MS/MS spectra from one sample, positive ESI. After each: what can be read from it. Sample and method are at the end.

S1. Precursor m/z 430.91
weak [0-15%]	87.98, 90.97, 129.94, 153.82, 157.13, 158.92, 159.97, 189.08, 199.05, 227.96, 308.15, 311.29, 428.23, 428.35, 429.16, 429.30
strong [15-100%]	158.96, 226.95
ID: Reads as inorganic or metal-containing ion. A better scan would help confirm this. tR 12.5 min.

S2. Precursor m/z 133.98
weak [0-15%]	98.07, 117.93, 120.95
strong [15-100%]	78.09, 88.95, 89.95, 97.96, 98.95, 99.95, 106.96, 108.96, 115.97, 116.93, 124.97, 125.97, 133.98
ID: Reads as inorganic or metal-containing ion. tR 2.0 min.

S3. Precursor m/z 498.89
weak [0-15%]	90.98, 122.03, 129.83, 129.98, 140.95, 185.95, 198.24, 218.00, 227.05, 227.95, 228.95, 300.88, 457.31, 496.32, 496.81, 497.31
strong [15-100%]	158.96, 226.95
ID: Reads as inorganic or metal-containing ion. tR 12.6 min.

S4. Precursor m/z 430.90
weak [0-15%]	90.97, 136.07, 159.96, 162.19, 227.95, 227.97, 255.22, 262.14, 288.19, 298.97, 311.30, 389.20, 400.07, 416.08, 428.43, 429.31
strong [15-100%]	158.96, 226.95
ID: Reads as inorganic or metal-containing ion. A better scan would help confirm this. tR 11.4 min.

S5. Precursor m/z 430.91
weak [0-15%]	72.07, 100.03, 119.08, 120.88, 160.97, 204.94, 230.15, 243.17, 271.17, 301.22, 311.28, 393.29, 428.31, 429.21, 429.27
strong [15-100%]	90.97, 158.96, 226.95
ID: Reads as inorganic or metal-containing ion. A better scan would help confirm this. tR 10.6 min.

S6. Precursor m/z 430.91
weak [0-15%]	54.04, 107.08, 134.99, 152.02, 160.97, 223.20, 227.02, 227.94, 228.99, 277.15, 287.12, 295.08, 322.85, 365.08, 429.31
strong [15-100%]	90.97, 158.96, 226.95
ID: Reads as inorganic or metal-containing ion. A better scan would help confirm this. tR 12.0 min.

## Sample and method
Organism: Pseudomonas aeruginosa
Mass spectrometer: maXis
Sample: method: maXis; strain: clinical isolate; extract: crude extract
Title: Pseudomonas aeruginosa clinic isolates crude extraction Dataset
